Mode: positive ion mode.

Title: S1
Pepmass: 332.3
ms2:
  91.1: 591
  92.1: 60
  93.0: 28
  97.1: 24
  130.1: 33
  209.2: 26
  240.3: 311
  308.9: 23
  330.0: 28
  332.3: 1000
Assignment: Likely Benzyl-dimethyl-tetradecylammonium, CCCCCCCCCCCCCC[N+](C)(C)Cc1ccccc1 or a close isomer (C23H42N, [M]+). This scan alone may not settle the call. Retention time: 4.0 min.
Structure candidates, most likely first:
- 0.42 Benzyl-dimethyl-tetradecylammonium, CCCCCCCCCCCCCC[N+](C)(C)Cc1ccccc1 as [M]+
- 0.06 Piptamine(antibiotic), CCCCCCCCCCCCCCCN(C)Cc1ccccc1 as [M+H]+
- 0.05 N-benzylhexadecan-1-amine, CCCCCCCCCCCCCCCCNCc1ccccc1 as [M+H]+
- 0.47 other

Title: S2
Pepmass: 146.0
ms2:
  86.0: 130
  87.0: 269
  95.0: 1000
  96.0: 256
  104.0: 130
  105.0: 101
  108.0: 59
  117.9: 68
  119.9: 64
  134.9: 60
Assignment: Likely inorganic or metal-containing ion. This scan alone may not settle the call. Retention time: 3.8 min.

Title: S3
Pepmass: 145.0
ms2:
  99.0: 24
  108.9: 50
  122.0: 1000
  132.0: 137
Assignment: Best ion formula, uncertain: C5H2N2NaS+. This scan alone may not settle the call. Retention time: 6.0 min.

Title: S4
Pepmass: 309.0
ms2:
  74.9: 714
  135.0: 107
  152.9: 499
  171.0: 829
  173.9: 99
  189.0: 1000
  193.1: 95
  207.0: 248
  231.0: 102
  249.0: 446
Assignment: Likely inorganic or metal-containing ion. Retention time: 3.0 min.

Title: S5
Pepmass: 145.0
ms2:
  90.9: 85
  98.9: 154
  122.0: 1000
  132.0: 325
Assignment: Reads as chromium adduct ion (CrC2H7NO3+). This scan alone may not settle the call. Retention time: 5.5 min.

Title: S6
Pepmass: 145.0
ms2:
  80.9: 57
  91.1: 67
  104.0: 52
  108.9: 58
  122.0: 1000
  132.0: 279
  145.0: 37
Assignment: Reads as chromium adduct ion (CrC2H7NO3+). Retention time: 5.8 min.

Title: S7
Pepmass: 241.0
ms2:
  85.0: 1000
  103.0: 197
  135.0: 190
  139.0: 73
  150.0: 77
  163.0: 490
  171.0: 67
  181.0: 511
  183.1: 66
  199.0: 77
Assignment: Likely inorganic or metal-containing ion. Retention time: 2.9 min.

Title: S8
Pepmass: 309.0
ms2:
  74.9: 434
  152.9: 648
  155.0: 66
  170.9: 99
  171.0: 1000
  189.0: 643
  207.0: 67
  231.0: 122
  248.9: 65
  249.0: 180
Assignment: Likely inorganic or metal-containing ion. Retention time: 3.5 min.

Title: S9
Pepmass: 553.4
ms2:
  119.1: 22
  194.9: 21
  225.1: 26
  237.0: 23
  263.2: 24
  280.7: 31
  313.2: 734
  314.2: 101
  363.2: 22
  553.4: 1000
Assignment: Best ion formula, uncertain: C30H58NaO5S+. Retention time: 5.8 min.
Structure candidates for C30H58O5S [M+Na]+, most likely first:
- 0.37 Didodecyl 3,3'-sulphinylbispropionate, CCCCCCCCCCCCOC(=O)CC[S+]([O-])CCC(=O)OCCCCCCCCCCCC
- 0.63 other

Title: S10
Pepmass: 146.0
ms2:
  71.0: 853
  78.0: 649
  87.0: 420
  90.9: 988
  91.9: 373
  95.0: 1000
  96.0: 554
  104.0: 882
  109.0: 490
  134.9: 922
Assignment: Likely inorganic or metal-containing ion. This scan alone may not settle the call. Retention time: 3.2 min.

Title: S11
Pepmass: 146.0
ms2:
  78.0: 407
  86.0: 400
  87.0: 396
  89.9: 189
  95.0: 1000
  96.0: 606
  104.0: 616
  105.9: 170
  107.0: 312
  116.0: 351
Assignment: Likely inorganic or metal-containing ion. This scan alone may not settle the call. Retention time: 4.0 min.

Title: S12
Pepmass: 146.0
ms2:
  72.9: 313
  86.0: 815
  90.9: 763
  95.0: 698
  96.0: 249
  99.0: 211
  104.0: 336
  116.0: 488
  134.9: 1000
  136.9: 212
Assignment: Likely inorganic or metal-containing ion. This scan alone may not settle the call. Retention time: 2.8 min.

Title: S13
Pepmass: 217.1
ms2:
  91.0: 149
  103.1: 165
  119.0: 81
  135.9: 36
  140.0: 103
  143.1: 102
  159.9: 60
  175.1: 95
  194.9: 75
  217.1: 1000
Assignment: Likely inorganic or metal-containing ion. This scan alone may not settle the call. Retention time: 6.0 min.

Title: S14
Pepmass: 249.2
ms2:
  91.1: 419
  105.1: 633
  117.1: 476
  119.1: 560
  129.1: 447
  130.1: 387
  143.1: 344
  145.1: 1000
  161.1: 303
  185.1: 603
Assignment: C15H21O3+; most likely C15H20O3 as [M+H]+. No structure assigned. Likely class: Prenol lipids. Retention time: 3.1 min.
Structure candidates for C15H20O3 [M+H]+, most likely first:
- 0.47 C=C1C(=O)OC2CC3(C)C(CCC(C)=O)C3CC12
- 0.13 C=C1C(=O)OC2CC(C)C(CCC(C)=O)=CCC12
- 0.03 C=C1C(=O)OC2C=C(CCC(C)=O)C(C)CCC12
- 0.37 other

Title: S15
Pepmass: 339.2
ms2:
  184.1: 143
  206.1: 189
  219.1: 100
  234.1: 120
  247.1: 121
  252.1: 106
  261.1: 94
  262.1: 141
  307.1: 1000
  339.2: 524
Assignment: C20H23N2O3+; most likely C20H22N2O3 as [M+H]+. No structure assigned. Retention time: 2.6 min.

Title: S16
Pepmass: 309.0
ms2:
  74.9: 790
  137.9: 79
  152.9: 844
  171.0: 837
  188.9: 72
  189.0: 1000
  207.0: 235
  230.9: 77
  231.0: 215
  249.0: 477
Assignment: Likely inorganic or metal-containing ion. Retention time: 3.5 min.

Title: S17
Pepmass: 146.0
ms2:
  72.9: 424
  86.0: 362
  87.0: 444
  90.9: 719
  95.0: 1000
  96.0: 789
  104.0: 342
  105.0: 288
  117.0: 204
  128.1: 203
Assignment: Likely inorganic or metal-containing ion. This scan alone may not settle the call. Retention time: 3.3 min.

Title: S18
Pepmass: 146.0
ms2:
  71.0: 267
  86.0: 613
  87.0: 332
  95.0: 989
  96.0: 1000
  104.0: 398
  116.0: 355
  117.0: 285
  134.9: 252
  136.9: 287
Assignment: Likely inorganic or metal-containing ion. This scan alone may not settle the call. Retention time: 3.0 min.

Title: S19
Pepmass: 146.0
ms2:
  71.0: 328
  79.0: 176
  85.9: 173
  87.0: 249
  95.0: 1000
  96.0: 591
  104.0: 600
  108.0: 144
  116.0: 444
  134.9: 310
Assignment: Likely inorganic or metal-containing ion. This scan alone may not settle the call. Retention time: 3.7 min.

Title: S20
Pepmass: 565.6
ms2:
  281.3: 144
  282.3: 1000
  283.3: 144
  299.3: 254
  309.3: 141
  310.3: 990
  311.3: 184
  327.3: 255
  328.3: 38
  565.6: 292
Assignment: Likely N-[2-(hexadecanoylamino)ethyl]octadecanamide, CCCCCCCCCCCCCCCCCC(=O)NCCNC(=O)CCCCCCCCCCCCCCC or a close isomer (C36H72N2O2, [M+H]+). Retention time: 5.6 min.
Structure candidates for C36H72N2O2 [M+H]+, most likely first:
- 0.73 N-[2-(hexadecanoylamino)ethyl]octadecanamide, CCCCCCCCCCCCCCCCCC(=O)NCCNC(=O)CCCCCCCCCCCCCCC
- 0.27 other

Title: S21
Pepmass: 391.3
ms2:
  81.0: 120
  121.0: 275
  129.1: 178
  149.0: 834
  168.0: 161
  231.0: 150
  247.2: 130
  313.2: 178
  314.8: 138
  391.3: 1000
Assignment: [M+H]+ of C24H38O4; a weak lead is Diisooctyl phthalate, CC(C)CCCCCOC(=O)c1ccccc1C(=O)OCCCCCC(C)C or something close to it. Retention time: 5.3 min.

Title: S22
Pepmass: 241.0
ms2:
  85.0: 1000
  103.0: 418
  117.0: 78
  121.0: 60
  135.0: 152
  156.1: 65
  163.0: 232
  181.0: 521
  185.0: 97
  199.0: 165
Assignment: Likely inorganic or metal-containing ion. Retention time: 3.6 min.

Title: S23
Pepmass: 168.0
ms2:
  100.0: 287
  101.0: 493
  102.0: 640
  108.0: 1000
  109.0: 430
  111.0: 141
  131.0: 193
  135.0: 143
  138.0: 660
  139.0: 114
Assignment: Reads as magnesium adduct ion (MgC5H8N2OS+). Retention time: 3.0 min.

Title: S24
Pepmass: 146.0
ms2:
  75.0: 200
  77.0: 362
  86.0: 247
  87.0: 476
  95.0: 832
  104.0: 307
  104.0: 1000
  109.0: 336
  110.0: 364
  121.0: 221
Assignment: Likely inorganic or metal-containing ion. This scan alone may not settle the call. Retention time: 4.0 min.

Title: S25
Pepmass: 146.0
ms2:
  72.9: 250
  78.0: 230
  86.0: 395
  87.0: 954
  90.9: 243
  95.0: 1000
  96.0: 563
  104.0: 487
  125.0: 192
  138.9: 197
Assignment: Likely inorganic or metal-containing ion. This scan alone may not settle the call. Retention time: 3.3 min.

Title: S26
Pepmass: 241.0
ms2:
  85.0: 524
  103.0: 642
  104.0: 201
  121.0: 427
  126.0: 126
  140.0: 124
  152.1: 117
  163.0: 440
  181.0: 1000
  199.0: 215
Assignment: Likely inorganic or metal-containing ion. This scan alone may not settle the call. Retention time: 2.8 min.

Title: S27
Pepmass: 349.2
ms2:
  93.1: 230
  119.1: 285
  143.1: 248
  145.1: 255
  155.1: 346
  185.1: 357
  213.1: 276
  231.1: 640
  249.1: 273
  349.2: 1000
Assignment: Best ion formula, uncertain: C20H29O5+. Retention time: 3.3 min.

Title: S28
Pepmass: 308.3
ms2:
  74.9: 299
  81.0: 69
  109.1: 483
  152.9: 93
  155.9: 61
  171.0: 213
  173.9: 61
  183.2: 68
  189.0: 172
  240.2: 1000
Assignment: C18H34N3O+; most likely C18H33N3O as [M+H]+. No structure assigned. Likely class: Fatty Acyls. Retention time: 4.0 min.
Structure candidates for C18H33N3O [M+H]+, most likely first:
- 0.16 CCCCCCCCCCCC(=O)NCCCn1cccn1 (in silico)
- 0.84 other

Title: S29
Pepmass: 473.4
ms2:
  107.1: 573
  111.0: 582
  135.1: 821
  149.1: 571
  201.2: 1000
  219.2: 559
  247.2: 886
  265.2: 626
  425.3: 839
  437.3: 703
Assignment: Best ion formula, uncertain: C30H49O4+. Retention time: 4.3 min.

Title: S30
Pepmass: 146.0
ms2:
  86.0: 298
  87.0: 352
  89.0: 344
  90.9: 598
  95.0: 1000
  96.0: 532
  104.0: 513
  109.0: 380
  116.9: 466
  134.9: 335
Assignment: Likely inorganic or metal-containing ion. This scan alone may not settle the call. Retention time: 2.7 min.

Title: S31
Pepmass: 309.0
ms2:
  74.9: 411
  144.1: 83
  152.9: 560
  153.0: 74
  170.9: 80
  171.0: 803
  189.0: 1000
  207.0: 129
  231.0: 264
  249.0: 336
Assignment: Likely inorganic or metal-containing ion. Retention time: 3.6 min.

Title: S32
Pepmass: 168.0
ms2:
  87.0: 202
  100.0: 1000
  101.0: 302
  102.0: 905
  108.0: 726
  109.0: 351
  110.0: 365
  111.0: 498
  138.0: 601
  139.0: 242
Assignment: Reads as magnesium adduct ion (MgC5H8N2OS+). Retention time: 2.9 min.

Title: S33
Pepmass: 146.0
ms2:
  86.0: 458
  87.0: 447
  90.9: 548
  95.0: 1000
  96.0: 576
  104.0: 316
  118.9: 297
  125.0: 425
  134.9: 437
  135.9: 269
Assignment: Likely inorganic or metal-containing ion. This scan alone may not settle the call. Retention time: 3.0 min.

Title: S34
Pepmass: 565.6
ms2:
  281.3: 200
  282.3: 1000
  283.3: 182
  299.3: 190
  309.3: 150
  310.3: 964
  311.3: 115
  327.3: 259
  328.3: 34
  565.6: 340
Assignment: Likely N-[2-(hexadecanoylamino)ethyl]octadecanamide, CCCCCCCCCCCCCCCCCC(=O)NCCNC(=O)CCCCCCCCCCCCCCC or a close isomer (C36H72N2O2, [M+H]+). Likely class: Fatty Acyls. Retention time: 5.6 min.
Structure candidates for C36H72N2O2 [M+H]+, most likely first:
- 0.73 N-[2-(hexadecanoylamino)ethyl]octadecanamide, CCCCCCCCCCCCCCCCCC(=O)NCCNC(=O)CCCCCCCCCCCCCCC
- 0.27 other

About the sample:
MS platform: Maxis II HD Bruker q-TOF
Study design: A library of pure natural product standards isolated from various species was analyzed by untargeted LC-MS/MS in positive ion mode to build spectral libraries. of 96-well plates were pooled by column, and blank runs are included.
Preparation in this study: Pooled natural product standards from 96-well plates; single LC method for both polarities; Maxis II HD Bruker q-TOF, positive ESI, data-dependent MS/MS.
Run type: standard
Data set: NIH NPAC ACONN Natural Products 2179 Standards analyzed by untargeted LC-MS/MS in positive ion mode part 2
